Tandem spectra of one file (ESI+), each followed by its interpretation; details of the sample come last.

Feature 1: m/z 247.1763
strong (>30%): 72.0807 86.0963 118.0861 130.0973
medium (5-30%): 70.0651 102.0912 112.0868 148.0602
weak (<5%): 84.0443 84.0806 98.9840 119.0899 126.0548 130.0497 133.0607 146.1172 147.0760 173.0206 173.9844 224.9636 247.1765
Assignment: Low-mass fragments fit 130.0973 C5H12N3O+, 118.0861 C5H12NO2+, 112.0868 C5H10N3+, 102.0912 C5H12NO+, 86.0963 C5H12N+, 72.0807 C4H10N+, 70.0651 C4H8N+. Candidate ion formulas, none certain: C10H23N4O3+ (score 0.15, explains 81%). Eluted at 20 s.

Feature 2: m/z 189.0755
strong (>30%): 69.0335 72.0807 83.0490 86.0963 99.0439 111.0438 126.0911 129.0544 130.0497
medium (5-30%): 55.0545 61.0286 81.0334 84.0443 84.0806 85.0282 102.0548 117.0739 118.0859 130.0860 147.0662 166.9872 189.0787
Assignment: Losses from the precursor: C2H2O to 147.0662, C2H4O2 to 129.0544. Low-mass fragments fit 147.0662 C7H7N4+, 130.0497 C5H8NO3+, 129.0544 C6H9O3+, 126.0911 C7H12NO+, 111.0438 C6H7O2+, 99.0439 C5H7O2+, 85.0282 C4H5O2+, 84.0806 C5H10N+, 84.0443 C4H6NO+, 83.0490 C5H7O+, 81.0334 C5H5O+, 69.0335 C4H5O+, 61.0286 C2H5O2+, 55.0545 C4H7+. Eluted at 21 s.

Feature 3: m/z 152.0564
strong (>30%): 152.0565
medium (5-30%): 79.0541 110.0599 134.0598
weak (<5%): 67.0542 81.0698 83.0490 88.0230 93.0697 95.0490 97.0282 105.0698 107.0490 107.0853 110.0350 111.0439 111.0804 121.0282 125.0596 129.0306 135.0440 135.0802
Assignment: Ion formula probably C5H6N5O+. Eluted at 21 s.

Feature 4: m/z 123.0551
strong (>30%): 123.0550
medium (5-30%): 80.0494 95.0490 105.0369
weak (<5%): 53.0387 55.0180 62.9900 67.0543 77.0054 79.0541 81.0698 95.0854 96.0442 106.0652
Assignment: Nicotinamide, NC(=O)c1cccnc1; C6H6N2O, [M+H]+. No standard was run. Eluted at 21 s.

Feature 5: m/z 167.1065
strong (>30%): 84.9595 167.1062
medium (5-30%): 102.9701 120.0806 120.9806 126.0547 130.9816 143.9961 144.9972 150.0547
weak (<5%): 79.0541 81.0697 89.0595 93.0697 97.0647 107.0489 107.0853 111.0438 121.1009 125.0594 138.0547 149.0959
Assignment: Low-mass fragments fit 121.1009 C9H13+, 120.0806 C8H10N+, 111.0438 C6H7O2+, 107.0853 C8H11+, 107.0489 C7H7O+, 93.0697 C7H9+, 89.0595 C4H9O2+, 81.0697 C6H9+, 79.0541 C6H7+. Eluted at 22 s.

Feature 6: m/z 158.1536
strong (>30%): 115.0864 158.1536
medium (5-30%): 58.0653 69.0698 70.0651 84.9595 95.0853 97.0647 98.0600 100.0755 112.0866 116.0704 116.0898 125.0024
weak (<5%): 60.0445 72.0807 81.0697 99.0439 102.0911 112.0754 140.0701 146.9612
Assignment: Ion formula probably C9H20NO+. Eluted at 22 s.

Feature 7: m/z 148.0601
strong (>30%): 84.0443 [C4H6NO+ (loss of CH2O2 + H2O)] 102.0548 [C4H8NO2+ (loss of CH2O2)] 130.0497 [C5H8NO3+ (loss of H2O)]
medium (5-30%): 55.0181 [C3H3O+ (loss of C2H7NO3)] 69.0335 [C4H5O+ (loss of CH5NO3)] 84.0808 86.0598 [C4H8NO+ (loss of CH2O3)] 91.0541 93.0697 103.0541 119.0487 120.0805 121.0282 121.0646 130.0862 130.0973 131.0491 148.0602 [C5H10NO4+ (precursor)]
weak (<5%): 70.0651 85.0283 [C4H5O2+ (loss of CH5NO2)] 107.0490 119.0856
Assignment: Likely glutamic acid, NC(CCC(=O)O)C(=O)O (C5H9NO4, [M+H]+). Estimated probability 0.87. Eluted at 23 s.
Possible structures for C5H9NO4 [M+H]+ (probability): glutamic acid, NC(CCC(=O)O)C(=O)O: 0.87; something else: 0.13

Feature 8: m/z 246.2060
strong (>30%): 86.0963 [C5H12N+ (loss of C8H16O3)] 246.2060 [C13H28NO3+ (precursor)]
medium (5-30%): 62.0602 [C2H8NO+ (loss of C11H20O2)] 72.0807 [C4H10N+ (loss of C9H18O3)] 73.0283 [C3H5O2+ (loss of C10H23NO)] 102.0912 [C5H12NO+ (loss of C8H16O2)] 106.0861 [C4H12NO2+ (loss of C9H16O)] 126.0548 146.1173 [C7H16NO2+ (loss of C6H12O)] 168.0652
weak (<5%): 84.0443 [C4H6NO+ (loss of C9H22O2)] 113.0343 114.0378 118.0652 118.0860 123.1166 [C9H15+ (loss of C4H13NO3)] 133.0605 151.0722 173.9848 183.1130 191.9952 229.1179
Assignment: Ion formula probably C13H28NO3+. Estimated probability 0.81. Eluted at 23 s.
Possible structures for C13H27NO3 [M+H]+ (probability): CC1(C)CC(O)CC(C)(C)N1CCOCCO (in silico): 0.07; CC(C)(O)CON1C(C)(C)CC(O)CC1(C)C: 0.04; something else: 0.89

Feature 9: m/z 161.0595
strong (>30%): 84.9595 105.0697 [C8H9+ (loss of C2O2)] 133.0645 [C9H9O+ (loss of CO)] 144.0652 161.0595 [C10H9O2+ (precursor)]
medium (5-30%): 55.0181 [C3H3O+ (loss of C7H6O)] 70.0651 79.0541 [C6H7+ (loss of C4H2O2)] 90.0547 91.0541 [C7H7+ (loss of C3H2O2)] 102.0548 102.9700 103.0541 [C8H7+ (loss of C2H2O2)] 115.0540 [C9H7+ (loss of CH2O2)] 119.0488 [C8H7O+ (loss of C2H2O)] 120.0805 120.9805 126.0546 138.0339 143.9964
weak (<5%): 100.0756 106.0728
Assignment: Composition C10H9O2+; not identified further. A better scan would help confirm this. Estimated probability 0.98. Eluted at 23 s.

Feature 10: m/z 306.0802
strong (>30%): 174.0383 [C5H5N5NaO+ (loss of C5H8O4)] 306.0806 [C10H13N5NaO5+ (precursor)]
medium (5-30%): 72.0807 [C4H10N+] 113.0595 [C6H9O2+ (loss of C4H4N5NaO3)] 114.0629
weak (<5%): 175.0423
Assignment: [M+Na]+ of C10H13N5O5; probably Guanosine, Nc1nc2c(ncn2C2OC(CO)C(O)C2O)c(=O)[nH]1 or a near isomer. Estimated probability 0.74. Eluted at 23 s.
Possible structures for C10H13N5O5 [M+Na]+ (probability): Guanosine, Nc1nc2c(ncn2C2OC(CO)C(O)C2O)c(=O)[nH]1: 0.38; something else: 0.62

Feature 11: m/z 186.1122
strong (>30%): 57.0701 [C4H9+ (loss of C5H7NO3)] 85.0282 [C4H5O2+ (loss of C5H11NO)] 102.0548 [C4H8NO2+ (loss of C5H8O)] 102.0911 [C5H12NO+ (loss of C4H4O2)] 144.9972
medium (5-30%): 70.0651 [C4H8N+ (loss of C5H8O3)] 81.0697 [C6H9+ (loss of C3H7NO3)] 84.9595 85.0646 [C5H9O+ (loss of C4H7NO2)] 116.0704 [C5H10NO2+ (loss of C4H6O)] 126.0548 [C6H8NO2+ (loss of C3H8O)] 127.0386 [C6H7O3+ (loss of C3H9N)] 128.9505 130.9814 138.0546 [C7H8NO2+ (loss of C2H8O)] 140.0701 [C7H10NO2+ (loss of C2H6O)] 144.0653 [C6H10NO3+ (loss of C3H6)] 146.9610 153.9975 167.0809 168.0645 172.0078
Assignment: Likely formula C9H15NO3 ([M+H]+, ion C9H16NO3+). Estimated probability 0.76. Eluted at 24 s.
Possible structures for C9H15NO3 [M+H]+ (probability): CC(=O)CC(=O)NC(=O)CC(C)C (in silico): 0.07; 2-methyl-N-(3-oxobutanoyl)butanamide, CCC(C)C(=O)NC(=O)CC(C)=O: 0.06; N-(3-oxobutanoyl)pentanamide, CCCCC(=O)NC(=O)CC(C)=O: 0.04; something else: 0.83

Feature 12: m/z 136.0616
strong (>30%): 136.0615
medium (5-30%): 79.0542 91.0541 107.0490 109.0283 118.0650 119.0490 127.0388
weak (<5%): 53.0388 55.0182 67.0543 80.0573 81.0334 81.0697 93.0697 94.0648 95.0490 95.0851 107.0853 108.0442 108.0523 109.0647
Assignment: Ion formula probably C5H6N5+. Eluted at 26 s.

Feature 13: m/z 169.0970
strong (>30%): 70.0651 [C4H8N+ (loss of C4H5NO2)] 169.0969 [C8H13N2O2+ (precursor)]
medium (5-30%): 98.0599 [C5H8NO+ (loss of C3H5NO)] 123.0439 [C7H7O2+ (loss of CH6N2)] 128.0452 128.9505 140.0704 [C7H10NO2+ (loss of CH3N)] 146.9611 146.9928 151.0733 151.0865 [C8H11N2O+ (loss of H2O)] 152.0702 [C8H10NO2+ (loss of NH3)]
weak (<5%): 81.0698 [C6H9+ (loss of C2H4N2O2)] 109.0283 [C6H5O2+ (loss of C2H8N2)] 120.0806 122.0877 126.0548 [C6H8NO2+ (loss of C2H5N)] 141.0548 141.1021 [C7H13N2O+ (loss of CO)] 144.9972 145.9981 146.0295
Assignment: [M+H]+ of C8H12N2O2; best candidate, uncertain: Cyclo(-Ala-Pro), CC1N=C(O)C2CCCN2C1=O. Estimated probability 0.62. Eluted at 27 s.
Possible structures for C8H12N2O2 [M+H]+ (probability): Cyclo(-Ala-Pro), CC1N=C(O)C2CCCN2C1=O: 0.62; something else: 0.38

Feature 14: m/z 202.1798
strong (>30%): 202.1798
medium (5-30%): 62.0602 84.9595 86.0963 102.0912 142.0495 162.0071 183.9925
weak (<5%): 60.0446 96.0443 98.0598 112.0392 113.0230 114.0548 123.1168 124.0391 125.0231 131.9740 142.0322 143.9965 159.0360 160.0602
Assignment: Likely formula C11H23NO2 ([M+H]+, ion C11H24NO2+). Eluted at 27 s.

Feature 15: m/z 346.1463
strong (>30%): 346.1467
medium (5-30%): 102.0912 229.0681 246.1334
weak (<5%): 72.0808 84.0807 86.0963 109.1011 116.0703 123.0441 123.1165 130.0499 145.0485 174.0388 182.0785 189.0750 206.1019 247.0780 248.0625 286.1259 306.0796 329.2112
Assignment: Losses from the precursor: C2H4O2 to 286.1259. Low-mass fragments fit 130.0499 C5H8NO3+, 123.1165 C9H15+, 123.0441 C7H7O2+, 116.0703 C5H10NO2+, 109.1011 C8H13+, 102.0912 C5H12NO+, 86.0963 C5H12N+, 84.0807 C5H10N+, 72.0808 C4H10N+. Candidate ion formulas, none certain: C13H25NNaO8+ (score 0.17, explains 89%). Eluted at 27 s.

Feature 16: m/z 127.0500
strong (>30%): 127.0499 [C5H7N2O2+ (precursor)]
medium (5-30%): 84.0443 [C4H6NO+ (loss of HNCO)] 110.0235 [C5H4NO2+ (loss of NH3)]
weak (<5%): 55.0544 [C4H7+ (loss of CN2O2)] 56.0497 [C3H6N+ (loss of C2HNO2)] 67.0543 69.0335 [C4H5O+ (loss of CH2N2O)] 70.0651 71.0490 [C4H7O+ (loss of CN2O)] 81.0334 81.0698 82.0286 [C4H4NO+ (loss of CH3NO)] 82.0650 84.9596 85.0511 85.0647 86.0599 100.0755 109.0283 109.0395 [C5H5N2O+ (loss of H2O)] 109.0645 110.0599
Assignment: Likely formula C5H6N2O2 ([M+H]+, ion C5H7N2O2+). A better scan would help confirm this. Estimated probability 0.92. Eluted at 27 s.
Possible structures for C5H6N2O2 [M+H]+ (probability): Thymine, Cc1cnc(O)nc1O: 0.13; something else: 0.87

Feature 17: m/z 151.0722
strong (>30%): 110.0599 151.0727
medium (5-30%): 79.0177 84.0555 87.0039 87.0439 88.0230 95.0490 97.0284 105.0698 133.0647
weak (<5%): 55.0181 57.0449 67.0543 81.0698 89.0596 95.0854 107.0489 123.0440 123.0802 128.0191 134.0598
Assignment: Ion formula probably C7H12NaO2+. Another ion of the same compound would help confirm this. Eluted at 28 s.

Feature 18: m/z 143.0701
strong (>30%): 111.0439 [C6H7O2+ (loss of CH4O)]
medium (5-30%): 55.0545 [C4H7+ (loss of C3H4O3)] 62.0602 83.0490 [C5H7O+ (loss of C2H4O2)] 83.0854 84.9596 97.0647 [C6H9O+ (loss of CH2O2)] 98.0599 102.9701 112.0472 125.0231 125.0596 [C7H9O2+ (loss of H2O)] 126.0370 143.0703 [C7H11O3+ (precursor)]
weak (<5%): 67.0542 81.0697 84.0443 84.0807 113.0292 120.0233 120.9807 126.0910
Assignment: Likely formula C7H10O3 ([M+H]+, ion C7H11O3+). Estimated probability 0.86. Eluted at 29 s.

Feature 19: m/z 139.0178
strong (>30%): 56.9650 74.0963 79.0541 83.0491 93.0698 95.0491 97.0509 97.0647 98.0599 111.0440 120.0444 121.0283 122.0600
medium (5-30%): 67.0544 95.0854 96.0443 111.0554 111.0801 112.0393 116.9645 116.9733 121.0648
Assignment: Unknown. Eluted at 29 s.

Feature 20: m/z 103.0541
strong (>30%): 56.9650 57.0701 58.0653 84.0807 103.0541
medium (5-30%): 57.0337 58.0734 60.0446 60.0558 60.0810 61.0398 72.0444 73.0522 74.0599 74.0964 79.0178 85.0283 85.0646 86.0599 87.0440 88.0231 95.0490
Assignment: Not annotated. Eluted at 30 s.

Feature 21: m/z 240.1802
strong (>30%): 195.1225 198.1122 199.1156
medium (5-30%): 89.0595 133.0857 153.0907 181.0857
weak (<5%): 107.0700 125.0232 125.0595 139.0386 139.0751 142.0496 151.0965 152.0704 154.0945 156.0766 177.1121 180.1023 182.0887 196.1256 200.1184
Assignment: Likely formula C10H22O5 ([M+NH4]+, ion C10H26NO5+). Some main peaks are unassigned, so the spectrum may be mixed. Eluted at 31 s.

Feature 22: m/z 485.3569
strong (>30%): 184.1693 [C11H22NO+] 485.3576 [C26H49N2O6+ (precursor)]
medium (5-30%): 84.0807 [C5H10N+] 102.0912 [C5H12NO+] 185.1727 385.2688 [C20H37N2O5+ (loss of C6H12O)]
weak (<5%): 123.1167 128.1067 [C7H14NO+] 202.1074 205.0576 245.1491 285.1805 302.1953 345.2383
Assignment: Ion formula probably C26H49N2O6+. Estimated probability 0.50. Eluted at 31 s.
Possible structures for C26H48N2O6 [M+H]+ (probability): CC1(C)CC(O)CC(C)(C)N1CCOC(=O)CCC(=O)OCCN1C(C)(C)CC(O)CC1(C)C (in silico): 0.16; something else: 0.84

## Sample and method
Sample origin: Alternaria
Mass spectrometer: Q Exactive
Study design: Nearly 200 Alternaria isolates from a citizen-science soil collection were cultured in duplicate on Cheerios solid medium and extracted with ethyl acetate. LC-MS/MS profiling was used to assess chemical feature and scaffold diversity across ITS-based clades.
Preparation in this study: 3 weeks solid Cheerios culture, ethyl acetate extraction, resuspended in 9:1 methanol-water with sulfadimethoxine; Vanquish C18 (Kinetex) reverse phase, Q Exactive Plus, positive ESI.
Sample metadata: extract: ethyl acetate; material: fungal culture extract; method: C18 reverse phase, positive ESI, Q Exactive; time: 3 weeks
Study: Chemical and Genetic Fungal Diversity
Tags: LCMS, ALTERNARIA
Accession: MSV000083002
